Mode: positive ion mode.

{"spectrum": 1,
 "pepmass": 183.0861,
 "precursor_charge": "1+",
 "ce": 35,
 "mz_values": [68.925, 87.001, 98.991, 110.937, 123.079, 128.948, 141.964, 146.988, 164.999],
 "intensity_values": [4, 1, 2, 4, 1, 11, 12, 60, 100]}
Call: Tentative composition C6H15O6+. This scan alone may not settle the call. Some main peaks are unassigned, so the spectrum may be mixed. RT = 64.9 min

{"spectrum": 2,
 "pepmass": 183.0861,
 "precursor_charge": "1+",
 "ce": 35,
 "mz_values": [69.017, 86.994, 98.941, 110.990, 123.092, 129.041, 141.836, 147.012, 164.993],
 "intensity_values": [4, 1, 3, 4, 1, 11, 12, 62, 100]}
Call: Tentative composition C6H15O6+. Some main peaks are unassigned, so the spectrum may be mixed. RT = 64.9 min

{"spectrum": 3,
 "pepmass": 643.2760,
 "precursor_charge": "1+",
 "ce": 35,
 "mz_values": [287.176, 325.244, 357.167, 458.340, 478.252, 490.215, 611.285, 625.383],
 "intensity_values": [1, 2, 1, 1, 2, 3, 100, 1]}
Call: Tentative formulas, best first: C35H39N4O8+ 0.25. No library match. RT = 65.4 min

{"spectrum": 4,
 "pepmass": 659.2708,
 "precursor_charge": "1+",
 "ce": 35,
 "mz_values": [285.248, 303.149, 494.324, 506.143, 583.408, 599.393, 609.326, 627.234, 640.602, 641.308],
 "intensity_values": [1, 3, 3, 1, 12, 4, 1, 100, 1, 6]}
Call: Tentative formulas, best first: C35H39N4O9+ 0.09. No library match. RT = 65.4 min

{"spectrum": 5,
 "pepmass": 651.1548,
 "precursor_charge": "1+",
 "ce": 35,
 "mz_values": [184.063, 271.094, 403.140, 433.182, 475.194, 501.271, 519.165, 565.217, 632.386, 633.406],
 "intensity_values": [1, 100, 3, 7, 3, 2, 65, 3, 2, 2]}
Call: Tentative formulas, best first: C23H32N4O16P+ 0.10. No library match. RT = 65.7 min

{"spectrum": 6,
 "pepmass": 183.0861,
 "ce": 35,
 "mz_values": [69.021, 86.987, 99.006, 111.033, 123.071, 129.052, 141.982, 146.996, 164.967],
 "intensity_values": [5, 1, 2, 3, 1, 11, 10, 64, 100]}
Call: Tentative composition C6H15O6+. Some main peaks are unassigned, so the spectrum may be mixed. RT = 66.1 min

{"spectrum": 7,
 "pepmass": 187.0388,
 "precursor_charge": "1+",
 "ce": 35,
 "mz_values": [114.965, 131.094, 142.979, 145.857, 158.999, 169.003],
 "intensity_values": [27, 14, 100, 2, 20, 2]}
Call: Likely inorganic or metal-containing ion. RT = 66.3 min

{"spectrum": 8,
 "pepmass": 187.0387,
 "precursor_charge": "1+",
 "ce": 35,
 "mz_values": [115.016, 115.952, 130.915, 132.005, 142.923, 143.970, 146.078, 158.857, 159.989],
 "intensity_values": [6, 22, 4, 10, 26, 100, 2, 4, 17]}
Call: Likely inorganic or metal-containing ion. RT = 66.6 min

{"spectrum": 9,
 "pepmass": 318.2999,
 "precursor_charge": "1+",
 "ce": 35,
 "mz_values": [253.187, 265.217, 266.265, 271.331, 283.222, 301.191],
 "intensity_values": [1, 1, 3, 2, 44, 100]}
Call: Tentative composition C18H40NO3+. Some main peaks are unassigned, so the spectrum may be mixed. RT = 66.9 min

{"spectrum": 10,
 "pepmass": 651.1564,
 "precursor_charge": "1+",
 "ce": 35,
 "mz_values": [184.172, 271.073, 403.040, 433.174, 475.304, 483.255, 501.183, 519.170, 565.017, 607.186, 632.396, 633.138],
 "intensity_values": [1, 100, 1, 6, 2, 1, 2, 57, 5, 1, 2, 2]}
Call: Tentative formulas, best first: C37H26F3N2O4S+ 0.29. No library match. RT = 67.2 min

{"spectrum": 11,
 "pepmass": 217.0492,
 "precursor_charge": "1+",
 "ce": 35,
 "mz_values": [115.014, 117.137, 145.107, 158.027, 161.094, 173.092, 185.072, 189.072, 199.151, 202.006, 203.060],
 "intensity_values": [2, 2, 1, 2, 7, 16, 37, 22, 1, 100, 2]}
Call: Probably not a sample metabolite as such: iron adduct ion, FeC6H18O3Na+. This scan alone may not settle the call. RT = 67.4 min

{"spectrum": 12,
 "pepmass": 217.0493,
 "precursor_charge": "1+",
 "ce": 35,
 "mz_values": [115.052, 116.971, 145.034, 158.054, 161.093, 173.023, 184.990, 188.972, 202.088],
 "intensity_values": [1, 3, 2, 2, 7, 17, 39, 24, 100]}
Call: Tentative composition C12H9O4+. Some main peaks are unassigned, so the spectrum may be mixed. RT = 67.5 min

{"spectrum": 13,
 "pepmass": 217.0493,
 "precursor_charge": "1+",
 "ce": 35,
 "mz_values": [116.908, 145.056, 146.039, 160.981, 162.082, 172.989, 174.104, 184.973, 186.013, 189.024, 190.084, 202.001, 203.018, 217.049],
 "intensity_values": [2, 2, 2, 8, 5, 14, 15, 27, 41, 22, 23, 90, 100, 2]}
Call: Probably not a sample metabolite as such: iron adduct ion, FeC6H18O3Na+. This scan alone may not settle the call. RT = 67.6 min

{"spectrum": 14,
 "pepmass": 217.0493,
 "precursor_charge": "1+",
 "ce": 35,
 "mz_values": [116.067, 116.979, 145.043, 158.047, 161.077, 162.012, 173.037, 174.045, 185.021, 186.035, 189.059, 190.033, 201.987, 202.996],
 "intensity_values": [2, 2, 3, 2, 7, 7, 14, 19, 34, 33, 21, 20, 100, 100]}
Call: Probably not a sample metabolite as such: iron adduct ion, FeC6H18O3Na+. This scan alone may not settle the call. RT = 67.7 min

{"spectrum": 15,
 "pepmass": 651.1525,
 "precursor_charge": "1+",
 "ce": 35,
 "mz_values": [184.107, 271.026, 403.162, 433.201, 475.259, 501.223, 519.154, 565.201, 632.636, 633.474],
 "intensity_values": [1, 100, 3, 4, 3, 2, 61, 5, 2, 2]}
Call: Tentative formulas, best first: C31H34NaO10P2+ 0.08. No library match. RT = 67.7 min

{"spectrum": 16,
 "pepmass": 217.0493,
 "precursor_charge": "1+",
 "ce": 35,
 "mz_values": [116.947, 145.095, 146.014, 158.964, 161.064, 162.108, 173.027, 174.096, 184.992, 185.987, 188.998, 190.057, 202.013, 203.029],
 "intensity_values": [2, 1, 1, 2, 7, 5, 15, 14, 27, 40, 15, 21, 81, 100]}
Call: Composition C12H9O4+; not identified further. This scan alone may not settle the call. Some main peaks are unassigned, so the spectrum may be mixed. RT = 67.8 min

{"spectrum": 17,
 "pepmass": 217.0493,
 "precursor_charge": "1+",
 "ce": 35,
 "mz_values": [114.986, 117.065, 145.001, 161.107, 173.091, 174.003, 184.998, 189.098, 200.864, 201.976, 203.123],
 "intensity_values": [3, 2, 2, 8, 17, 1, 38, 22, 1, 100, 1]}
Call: Composition C12H9O4+; not identified further. This scan alone may not settle the call. Some main peaks are unassigned, so the spectrum may be mixed. RT = 67.9 min

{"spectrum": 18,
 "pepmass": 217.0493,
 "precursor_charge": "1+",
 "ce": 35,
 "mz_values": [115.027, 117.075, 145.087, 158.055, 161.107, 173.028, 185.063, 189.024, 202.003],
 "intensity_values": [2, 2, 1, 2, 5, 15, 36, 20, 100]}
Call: Composition C12H9O4+; not identified further. This scan alone may not settle the call. Some main peaks are unassigned, so the spectrum may be mixed. RT = 68.0 min

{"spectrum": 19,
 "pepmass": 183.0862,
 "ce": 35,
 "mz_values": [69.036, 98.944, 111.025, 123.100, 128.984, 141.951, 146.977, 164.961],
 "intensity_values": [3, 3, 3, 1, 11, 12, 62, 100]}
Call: Tentative composition C6H15O6+. Some main peaks are unassigned, so the spectrum may be mixed. RT = 68.3 min

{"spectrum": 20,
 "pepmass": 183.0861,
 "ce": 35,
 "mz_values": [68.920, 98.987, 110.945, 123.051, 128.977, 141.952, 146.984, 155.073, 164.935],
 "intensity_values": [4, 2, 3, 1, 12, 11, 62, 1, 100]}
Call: Tentative composition C6H15O6+. Some main peaks are unassigned, so the spectrum may be mixed. RT = 68.4 min

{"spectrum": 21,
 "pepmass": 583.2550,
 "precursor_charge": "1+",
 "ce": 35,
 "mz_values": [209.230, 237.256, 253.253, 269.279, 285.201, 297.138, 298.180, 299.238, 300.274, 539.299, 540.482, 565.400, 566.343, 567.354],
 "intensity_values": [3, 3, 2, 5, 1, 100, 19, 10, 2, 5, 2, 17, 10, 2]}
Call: Tentative composition C33H35N4O6+. RT = 68.6 min

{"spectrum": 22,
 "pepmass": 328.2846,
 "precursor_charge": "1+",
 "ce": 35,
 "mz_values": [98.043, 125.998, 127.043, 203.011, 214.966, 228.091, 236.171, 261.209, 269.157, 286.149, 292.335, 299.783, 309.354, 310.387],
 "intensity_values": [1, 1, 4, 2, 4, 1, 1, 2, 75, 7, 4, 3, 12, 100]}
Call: Tentative composition C19H38NO3+. Some main peaks are unassigned, so the spectrum may be mixed. RT = 68.9 min

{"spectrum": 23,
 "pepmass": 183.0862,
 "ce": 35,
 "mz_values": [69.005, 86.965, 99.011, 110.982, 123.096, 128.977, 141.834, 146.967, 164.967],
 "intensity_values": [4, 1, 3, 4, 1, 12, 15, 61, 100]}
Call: Tentative composition C6H15O6+. Some main peaks are unassigned, so the spectrum may be mixed. RT = 69.5 min

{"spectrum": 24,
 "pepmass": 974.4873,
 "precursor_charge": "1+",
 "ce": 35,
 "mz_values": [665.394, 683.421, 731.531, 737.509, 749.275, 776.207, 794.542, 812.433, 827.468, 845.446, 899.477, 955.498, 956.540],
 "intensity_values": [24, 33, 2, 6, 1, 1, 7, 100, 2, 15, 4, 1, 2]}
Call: Precursor loses C5H7NO3 to 845.446, C6H10O5 to 812.433. No confident formula. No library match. RT = 69.8 min

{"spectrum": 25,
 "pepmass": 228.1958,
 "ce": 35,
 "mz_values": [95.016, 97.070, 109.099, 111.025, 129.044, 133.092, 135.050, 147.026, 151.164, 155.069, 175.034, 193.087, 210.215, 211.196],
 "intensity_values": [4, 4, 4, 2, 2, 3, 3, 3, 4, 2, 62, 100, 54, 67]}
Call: Tentative composition C13H26NO2+. Some main peaks are unassigned, so the spectrum may be mixed. RT = 70.1 min

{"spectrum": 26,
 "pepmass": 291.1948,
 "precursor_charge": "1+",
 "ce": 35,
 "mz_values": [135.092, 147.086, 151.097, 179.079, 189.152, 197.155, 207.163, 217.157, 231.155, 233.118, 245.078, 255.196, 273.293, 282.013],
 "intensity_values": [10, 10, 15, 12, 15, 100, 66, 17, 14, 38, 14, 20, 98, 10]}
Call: No confident formula. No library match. RT = 70.2 min

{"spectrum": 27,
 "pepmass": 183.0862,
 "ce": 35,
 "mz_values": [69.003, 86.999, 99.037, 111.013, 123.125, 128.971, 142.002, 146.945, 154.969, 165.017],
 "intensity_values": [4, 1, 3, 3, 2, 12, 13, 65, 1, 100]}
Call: Tentative composition C6H15O6+. Some main peaks are unassigned, so the spectrum may be mixed. RT = 70.2 min

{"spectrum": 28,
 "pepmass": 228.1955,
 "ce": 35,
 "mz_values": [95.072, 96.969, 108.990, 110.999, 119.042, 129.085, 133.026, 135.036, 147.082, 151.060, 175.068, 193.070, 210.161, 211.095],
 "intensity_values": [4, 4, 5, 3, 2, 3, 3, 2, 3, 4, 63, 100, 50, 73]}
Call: Tentative composition C13H26NO2+. This scan alone may not settle the call. Some main peaks are unassigned, so the spectrum may be mixed. RT = 70.2 min

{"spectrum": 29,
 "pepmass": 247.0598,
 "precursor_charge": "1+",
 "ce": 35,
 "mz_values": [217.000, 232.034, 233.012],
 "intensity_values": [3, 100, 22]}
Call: Composition C13H11O5+; not identified further. This scan alone may not settle the call. Some main peaks are unassigned, so the spectrum may be mixed. RT = 71.0 min

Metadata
Listed for the study as a whole: Petroselinum crispum, blank sample
Instrument: LTQ-FT (Thermo Fisher Scientific)
Sample metadata: organism: Petroselinum crispum; tissue: shoot; cultivar: Paramount; treatment: cultivation shelf grown
Project: LC-MS analysis of parsley
Repository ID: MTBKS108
